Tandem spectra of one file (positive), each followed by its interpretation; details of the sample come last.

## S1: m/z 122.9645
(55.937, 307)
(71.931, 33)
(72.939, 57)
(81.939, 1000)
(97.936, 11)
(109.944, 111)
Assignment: Reads as inorganic or metal-containing ion. Confidence 0.80. RT = 14.3 min

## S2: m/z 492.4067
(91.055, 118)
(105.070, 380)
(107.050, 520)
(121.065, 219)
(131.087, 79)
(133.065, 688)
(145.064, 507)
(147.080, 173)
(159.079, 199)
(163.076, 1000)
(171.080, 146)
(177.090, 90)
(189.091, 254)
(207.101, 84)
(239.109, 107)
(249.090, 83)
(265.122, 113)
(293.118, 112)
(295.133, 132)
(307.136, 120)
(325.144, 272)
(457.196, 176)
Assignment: Small ions: 105.070 C8H9+, 91.055 C7H7+. Tentative formulas, best first: C30H54NO4+ 0.49. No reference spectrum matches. RT = 13.5 min

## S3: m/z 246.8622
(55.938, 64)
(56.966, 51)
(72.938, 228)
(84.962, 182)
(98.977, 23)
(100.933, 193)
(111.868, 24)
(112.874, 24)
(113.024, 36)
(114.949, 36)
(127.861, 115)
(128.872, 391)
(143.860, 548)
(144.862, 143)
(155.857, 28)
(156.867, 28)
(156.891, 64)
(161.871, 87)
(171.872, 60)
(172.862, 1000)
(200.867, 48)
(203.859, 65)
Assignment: Reads as inorganic or metal-containing ion. Confidence 0.80. RT = 14.2 min

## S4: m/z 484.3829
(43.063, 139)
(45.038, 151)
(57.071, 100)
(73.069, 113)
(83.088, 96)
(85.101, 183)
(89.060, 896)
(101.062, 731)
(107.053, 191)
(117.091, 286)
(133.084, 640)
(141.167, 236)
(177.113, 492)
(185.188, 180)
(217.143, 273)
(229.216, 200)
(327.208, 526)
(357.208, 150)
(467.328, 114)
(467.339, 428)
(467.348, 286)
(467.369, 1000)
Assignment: Small ions: 89.060 C4H9O2+, 85.101 C6H13+, 57.071 C4H9+. Possible markers: 89.060 (polyethylene glycol unit). No formula scored well. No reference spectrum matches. RT = 13.8 min

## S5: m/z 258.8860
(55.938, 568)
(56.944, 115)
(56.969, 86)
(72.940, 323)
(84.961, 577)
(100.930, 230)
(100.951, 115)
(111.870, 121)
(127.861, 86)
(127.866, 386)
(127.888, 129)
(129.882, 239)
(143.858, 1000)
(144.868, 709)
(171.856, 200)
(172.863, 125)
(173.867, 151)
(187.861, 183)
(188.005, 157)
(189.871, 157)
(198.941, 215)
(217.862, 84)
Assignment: Reads as inorganic or metal-containing ion. This scan alone may not settle the call. Confidence 0.78. RT = 14.3 min

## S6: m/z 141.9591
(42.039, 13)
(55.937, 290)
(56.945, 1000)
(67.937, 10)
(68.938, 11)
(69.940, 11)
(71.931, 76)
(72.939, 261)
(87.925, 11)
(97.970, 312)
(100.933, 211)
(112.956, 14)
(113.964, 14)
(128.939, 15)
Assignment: Reads as inorganic or metal-containing ion. Confidence 0.80. RT = 14.3 min

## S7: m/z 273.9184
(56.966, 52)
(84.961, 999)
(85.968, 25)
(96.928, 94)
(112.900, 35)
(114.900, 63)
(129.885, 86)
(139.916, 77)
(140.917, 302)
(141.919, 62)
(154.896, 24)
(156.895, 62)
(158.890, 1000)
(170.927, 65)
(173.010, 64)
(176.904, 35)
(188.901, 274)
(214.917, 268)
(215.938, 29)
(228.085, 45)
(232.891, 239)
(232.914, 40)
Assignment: Reads as inorganic or metal-containing ion. Confidence 0.80. RT = 14.2 min

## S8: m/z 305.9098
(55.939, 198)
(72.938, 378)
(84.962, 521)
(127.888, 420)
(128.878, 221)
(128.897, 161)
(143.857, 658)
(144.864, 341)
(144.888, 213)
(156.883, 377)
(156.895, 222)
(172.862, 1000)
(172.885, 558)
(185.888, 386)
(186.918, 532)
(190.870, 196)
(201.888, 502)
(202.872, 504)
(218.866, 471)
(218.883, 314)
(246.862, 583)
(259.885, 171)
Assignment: Precursor loses C6H10O5 to 143.857. No formula scored well. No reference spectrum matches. RT = 14.3 min

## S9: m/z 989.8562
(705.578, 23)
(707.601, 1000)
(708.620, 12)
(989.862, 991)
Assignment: Tentative composition C65H113O6+. RT = 13.9 min.
Peak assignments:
989.862 precursor
707.601 C47H79O4+

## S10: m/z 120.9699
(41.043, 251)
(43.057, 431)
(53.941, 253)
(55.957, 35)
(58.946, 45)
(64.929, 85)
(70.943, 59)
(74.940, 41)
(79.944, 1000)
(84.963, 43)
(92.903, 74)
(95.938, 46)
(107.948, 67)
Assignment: Reads as inorganic or metal-containing ion. Confidence 0.80. RT = 14.2 min

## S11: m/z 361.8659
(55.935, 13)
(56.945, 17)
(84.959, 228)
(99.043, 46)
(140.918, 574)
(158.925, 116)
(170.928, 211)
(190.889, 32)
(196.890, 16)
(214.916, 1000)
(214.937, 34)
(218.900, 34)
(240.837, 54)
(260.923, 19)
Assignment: Reads as inorganic or metal-containing ion. Confidence 0.80. RT = 14.2 min

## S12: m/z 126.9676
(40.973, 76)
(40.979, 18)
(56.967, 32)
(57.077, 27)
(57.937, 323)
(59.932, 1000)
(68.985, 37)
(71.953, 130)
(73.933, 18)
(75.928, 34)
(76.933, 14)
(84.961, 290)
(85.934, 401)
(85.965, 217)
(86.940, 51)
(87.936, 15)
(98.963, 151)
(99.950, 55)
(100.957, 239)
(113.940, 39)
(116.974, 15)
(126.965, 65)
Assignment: Reads as inorganic or metal-containing ion. Confidence 0.80. RT = 14.2 min

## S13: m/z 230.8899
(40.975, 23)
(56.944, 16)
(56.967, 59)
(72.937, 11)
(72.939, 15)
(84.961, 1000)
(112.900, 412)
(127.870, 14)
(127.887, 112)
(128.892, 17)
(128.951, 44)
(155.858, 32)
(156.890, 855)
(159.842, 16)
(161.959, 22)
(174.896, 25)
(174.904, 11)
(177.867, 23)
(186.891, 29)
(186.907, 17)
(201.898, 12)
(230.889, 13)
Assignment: Reads as inorganic or metal-containing ion. Confidence 0.80. RT = 14.3 min

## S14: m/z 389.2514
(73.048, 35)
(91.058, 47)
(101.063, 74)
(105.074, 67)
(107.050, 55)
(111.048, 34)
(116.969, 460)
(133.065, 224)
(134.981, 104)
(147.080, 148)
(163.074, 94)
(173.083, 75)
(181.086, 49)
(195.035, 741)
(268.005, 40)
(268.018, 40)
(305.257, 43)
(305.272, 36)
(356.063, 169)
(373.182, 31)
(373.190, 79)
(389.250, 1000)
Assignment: Tentative composition C18H38NaO7+. This ion alone may not settle the call. RT = 13.5 min

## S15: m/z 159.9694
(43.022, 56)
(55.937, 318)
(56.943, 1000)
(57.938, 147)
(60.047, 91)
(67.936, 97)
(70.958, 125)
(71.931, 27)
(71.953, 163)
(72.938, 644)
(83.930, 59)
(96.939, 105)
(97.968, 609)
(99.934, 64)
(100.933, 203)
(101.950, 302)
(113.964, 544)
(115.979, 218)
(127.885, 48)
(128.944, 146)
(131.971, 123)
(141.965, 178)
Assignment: Precursor loses CO2 to 115.979, CH2O2 to 113.964. No formula scored well. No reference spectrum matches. RT = 14.3 min

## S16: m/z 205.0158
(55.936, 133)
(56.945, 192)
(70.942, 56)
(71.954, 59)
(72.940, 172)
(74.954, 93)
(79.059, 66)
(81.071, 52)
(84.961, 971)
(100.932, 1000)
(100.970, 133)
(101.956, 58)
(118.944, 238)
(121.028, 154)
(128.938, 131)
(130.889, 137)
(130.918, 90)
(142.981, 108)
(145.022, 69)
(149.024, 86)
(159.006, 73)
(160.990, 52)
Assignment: Reads as inorganic or metal-containing ion. Confidence 0.80. RT = 14.3 min

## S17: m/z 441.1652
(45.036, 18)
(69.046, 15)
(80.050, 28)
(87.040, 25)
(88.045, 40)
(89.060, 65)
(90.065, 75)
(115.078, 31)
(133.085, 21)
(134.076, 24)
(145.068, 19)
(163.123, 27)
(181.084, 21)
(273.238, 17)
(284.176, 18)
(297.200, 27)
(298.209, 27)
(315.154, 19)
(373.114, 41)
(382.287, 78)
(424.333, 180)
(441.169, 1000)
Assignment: Small ions: 89.060 C4H9O2+, 80.050 C5H6N+, 69.046 C3H5N2+. Possible markers: 89.060 (polyethylene glycol unit). No formula scored well. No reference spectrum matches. RT = 14.1 min

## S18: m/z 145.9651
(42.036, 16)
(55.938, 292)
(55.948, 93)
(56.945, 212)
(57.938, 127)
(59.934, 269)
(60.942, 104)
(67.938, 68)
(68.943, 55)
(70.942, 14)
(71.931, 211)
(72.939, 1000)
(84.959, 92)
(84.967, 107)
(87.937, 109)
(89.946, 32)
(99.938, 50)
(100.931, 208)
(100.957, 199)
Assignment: Reads as inorganic or metal-containing ion. Confidence 0.80. RT = 14.3 min

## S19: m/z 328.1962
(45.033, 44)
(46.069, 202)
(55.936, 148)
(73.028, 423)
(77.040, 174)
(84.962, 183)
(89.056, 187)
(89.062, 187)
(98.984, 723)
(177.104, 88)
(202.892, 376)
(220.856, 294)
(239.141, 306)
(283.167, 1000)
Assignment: Small ions: 77.040 C6H5+, 73.028 C3H5O2+. No formula scored well. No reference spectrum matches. RT = 15.3 min

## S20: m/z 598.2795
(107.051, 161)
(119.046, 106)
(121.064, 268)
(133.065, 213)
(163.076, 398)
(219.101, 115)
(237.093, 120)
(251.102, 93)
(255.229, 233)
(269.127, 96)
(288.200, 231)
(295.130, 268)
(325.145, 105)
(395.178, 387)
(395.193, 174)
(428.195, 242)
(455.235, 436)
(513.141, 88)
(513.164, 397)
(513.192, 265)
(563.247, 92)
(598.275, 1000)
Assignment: No formula scored well. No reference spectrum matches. RT = 13.6 min

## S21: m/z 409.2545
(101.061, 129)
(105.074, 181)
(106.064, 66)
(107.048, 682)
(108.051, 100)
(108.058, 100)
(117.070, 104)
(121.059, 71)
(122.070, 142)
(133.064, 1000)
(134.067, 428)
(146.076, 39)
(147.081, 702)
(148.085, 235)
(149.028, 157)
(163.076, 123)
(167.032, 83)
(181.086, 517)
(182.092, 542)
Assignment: Small ions: 117.070 C9H9+, 101.061 C5H9O2+. No formula scored well. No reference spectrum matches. RT = 13.5 min

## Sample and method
Source given for the study: unidentified soil organisms
Mass spectrometer: TripleTOF 5600
Sample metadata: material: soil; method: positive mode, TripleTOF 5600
Project: Nitrogen deposition soil samples
Keywords: untargeted soil metabolomics
